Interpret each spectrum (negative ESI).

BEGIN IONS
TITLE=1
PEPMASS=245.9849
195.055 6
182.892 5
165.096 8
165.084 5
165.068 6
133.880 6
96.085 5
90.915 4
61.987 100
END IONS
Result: Likely inorganic or metal-containing ion. This scan alone may not settle the call. Estimated probability 0.78. tR 15.1 min. Energy setting: 30.

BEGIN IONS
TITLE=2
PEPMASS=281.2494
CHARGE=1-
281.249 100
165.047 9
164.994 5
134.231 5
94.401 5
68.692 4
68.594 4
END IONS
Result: Best ion formula, uncertain: C18H33O2-. This scan alone may not settle the call. tR 11.4 min. Energy setting: 30.

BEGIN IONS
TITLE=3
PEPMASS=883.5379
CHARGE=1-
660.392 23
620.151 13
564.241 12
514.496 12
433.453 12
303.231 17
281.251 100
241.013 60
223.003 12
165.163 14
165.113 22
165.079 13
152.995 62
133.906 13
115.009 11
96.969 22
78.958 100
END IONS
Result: Best ion formula, uncertain: C47H80O13P-. This scan alone may not settle the call. tR 14.4 min. Energy setting: 30.

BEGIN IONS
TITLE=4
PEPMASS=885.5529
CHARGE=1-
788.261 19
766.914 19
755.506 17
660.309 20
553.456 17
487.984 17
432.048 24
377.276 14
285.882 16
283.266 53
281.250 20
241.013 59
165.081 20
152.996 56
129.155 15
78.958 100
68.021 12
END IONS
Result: Best ion formula, uncertain: C47H82O13P-. This scan alone may not settle the call. tR 15.4 min. Energy setting: 30.

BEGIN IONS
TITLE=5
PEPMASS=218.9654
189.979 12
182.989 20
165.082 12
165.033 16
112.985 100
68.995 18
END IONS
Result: Best ion formula, uncertain: C3H2ClF6O2-. tR 10.9 min. Energy setting: 30.

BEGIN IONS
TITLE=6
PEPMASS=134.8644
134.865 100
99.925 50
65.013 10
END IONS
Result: Likely inorganic or metal-containing ion. This scan alone may not settle the call. Estimated probability 0.78. The spectrum may be mixed. tR 11.8 min. Energy setting: 30.

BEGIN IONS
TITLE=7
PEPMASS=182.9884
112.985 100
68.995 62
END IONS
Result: The ion is C3HF6O2-. tR 14.9 min. Energy setting: 30.

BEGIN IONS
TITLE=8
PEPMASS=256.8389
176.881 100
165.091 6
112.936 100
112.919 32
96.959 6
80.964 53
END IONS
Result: Likely inorganic or metal-containing ion. Estimated probability 0.80. tR 12.8 min. Energy setting: 30.

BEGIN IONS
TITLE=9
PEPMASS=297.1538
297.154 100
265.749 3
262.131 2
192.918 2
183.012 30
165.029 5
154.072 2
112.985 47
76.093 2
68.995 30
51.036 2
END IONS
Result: The ion is C16H25O3S-. This scan alone may not settle the call. tR 10.9 min. Energy setting: 30.

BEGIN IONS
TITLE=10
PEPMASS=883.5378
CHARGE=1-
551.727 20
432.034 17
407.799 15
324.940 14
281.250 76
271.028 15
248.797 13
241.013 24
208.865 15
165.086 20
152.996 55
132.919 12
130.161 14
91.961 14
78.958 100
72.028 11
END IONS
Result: Best ion formula, uncertain: C47H80O13P-. This scan alone may not settle the call. tR 15.2 min. Energy setting: 30.

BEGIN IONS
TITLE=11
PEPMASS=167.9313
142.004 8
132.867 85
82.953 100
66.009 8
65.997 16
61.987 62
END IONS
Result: Likely inorganic or metal-containing ion. Estimated probability 0.80. tR 11.4 min. Energy setting: 30.

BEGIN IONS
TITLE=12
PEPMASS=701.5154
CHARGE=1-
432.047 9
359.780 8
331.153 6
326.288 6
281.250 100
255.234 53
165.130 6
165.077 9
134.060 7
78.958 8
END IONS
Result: Tentatively CCCCCCCCC=CCCCCCCCC(=O)OCC(COP(=O)(O)OCC)OC(=O)CCCCCCCCCCCCCCC or a related isomer (C39H75O8P, [M-H]-). This scan alone may not settle the call. Estimated probability 0.51. tR 15.2 min. Energy setting: 30.
Chance of each structure for C39H75O8P [M-H]-: CCCCCCCCC=CCCCCCCCC(=O)OCC(COP(=O)(O)OCC)OC(=O)CCCCCCCCCCCCCCC, p=25%; 1-palmitoyl-2-oleoyl-glycero-3-phosphoethanol, CCCCCCCCC=CCCCCCCCC(=O)OC(COC(=O)CCCCCCCCCCCCCCC)COP(=O)(O)OCC, p=24%; CCCCCC=CCCCCCCCCCCC(=O)OC(COC(=O)CCCCCCCCCCCCCCC)COP(=O)(O)OCC, p=23%; CCCCCCCCC=CCCCCCCCC(=O)OCC(COC(=O)CCCCCCCCCCCCCCC)OP(=O)(O)OCC, p=4%; other, p=24%
Fragment ions: 165.077: C6H13O5-; 165.130: C11H17O-; 255.234: C16H31O2-; 281.250: C18H33O2-; 331.153: C12H28O8P-

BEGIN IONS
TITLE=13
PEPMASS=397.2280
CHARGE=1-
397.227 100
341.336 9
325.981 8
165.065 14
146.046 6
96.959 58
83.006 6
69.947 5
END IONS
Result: Best ion formula, uncertain: C18H37O7S-. This scan alone may not settle the call. tR 12.0 min. Energy setting: 30.

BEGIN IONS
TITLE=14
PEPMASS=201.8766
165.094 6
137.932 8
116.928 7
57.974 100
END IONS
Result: Likely inorganic or metal-containing ion. This scan alone may not settle the call. Estimated probability 0.78. tR 12.8 min. Energy setting: 30.

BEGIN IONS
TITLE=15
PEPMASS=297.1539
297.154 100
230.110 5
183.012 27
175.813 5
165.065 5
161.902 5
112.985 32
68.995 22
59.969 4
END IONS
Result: Best ion formula, uncertain: C16H25O3S-. This spectrum alone may not be enough to confirm it. tR 11.9 min. Energy setting: 30.

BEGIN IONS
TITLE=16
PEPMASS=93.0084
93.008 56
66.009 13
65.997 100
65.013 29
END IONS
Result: Neutral losses: HCN to 65.997, CO to 65.013. tR 13.3 min. Energy setting: 30.

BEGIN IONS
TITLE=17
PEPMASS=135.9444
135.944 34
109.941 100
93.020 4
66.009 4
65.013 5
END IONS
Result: Likely inorganic or metal-containing ion. This scan alone may not settle the call. Estimated probability 0.70. tR 12.7 min. Energy setting: 30.

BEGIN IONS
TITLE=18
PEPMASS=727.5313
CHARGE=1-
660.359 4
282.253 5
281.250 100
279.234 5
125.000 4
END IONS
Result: Probably PA 38:2, C41H77O8P, as [M-H]-. This scan alone may not settle the call. Estimated probability 0.84. tR 15.0 min. Energy setting: 30.
Fragment ions: 279.234: C18H31O2-; 281.250: C18H33O2-

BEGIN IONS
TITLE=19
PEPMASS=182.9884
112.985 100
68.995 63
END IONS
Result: Best ion formula, uncertain: C3HF6O2-. This scan alone may not settle the call. tR 13.8 min. Energy setting: 30.

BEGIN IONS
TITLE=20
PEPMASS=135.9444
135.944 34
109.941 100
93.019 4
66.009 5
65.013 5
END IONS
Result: Likely inorganic or metal-containing ion. This scan alone may not settle the call. Estimated probability 0.71. tR 14.4 min. Energy setting: 30.

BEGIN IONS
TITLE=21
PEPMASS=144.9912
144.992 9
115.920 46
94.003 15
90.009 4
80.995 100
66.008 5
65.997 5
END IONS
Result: Best ion formula, uncertain: C3HF4O2-. This scan alone may not settle the call. tR 11.0 min. Energy setting: 30.

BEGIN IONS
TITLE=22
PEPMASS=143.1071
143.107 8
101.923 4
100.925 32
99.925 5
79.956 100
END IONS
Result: Likely inorganic or metal-containing ion. Estimated probability 0.80. The spectrum may be mixed. tR 14.5 min. Energy setting: 30.

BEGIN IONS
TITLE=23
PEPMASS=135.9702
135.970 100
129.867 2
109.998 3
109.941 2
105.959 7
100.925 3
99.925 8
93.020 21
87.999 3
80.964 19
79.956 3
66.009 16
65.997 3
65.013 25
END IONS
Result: Best ion formula, uncertain: C2H2NO4S-. This spectrum alone may not be enough to confirm it. The spectrum may be mixed. tR 11.2 min. Energy setting: 30.

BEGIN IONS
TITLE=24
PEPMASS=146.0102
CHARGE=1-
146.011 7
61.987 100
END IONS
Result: The ion is C4H4NO5-. This scan alone may not settle the call. tR 11.0 min. Energy setting: 30.

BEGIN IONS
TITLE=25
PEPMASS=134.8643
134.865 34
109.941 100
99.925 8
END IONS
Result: Likely inorganic or metal-containing ion. Estimated probability 0.80. The spectrum may be mixed. tR 12.9 min. Energy setting: 30.

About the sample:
Species: Homo sapiens
Acquired on: Thermo Q Exactive Orbitrap
Time: 24 h
Strain: T24 bladder cancer cell line
Method: negative mode, reversed phase
Material: cultured cells
This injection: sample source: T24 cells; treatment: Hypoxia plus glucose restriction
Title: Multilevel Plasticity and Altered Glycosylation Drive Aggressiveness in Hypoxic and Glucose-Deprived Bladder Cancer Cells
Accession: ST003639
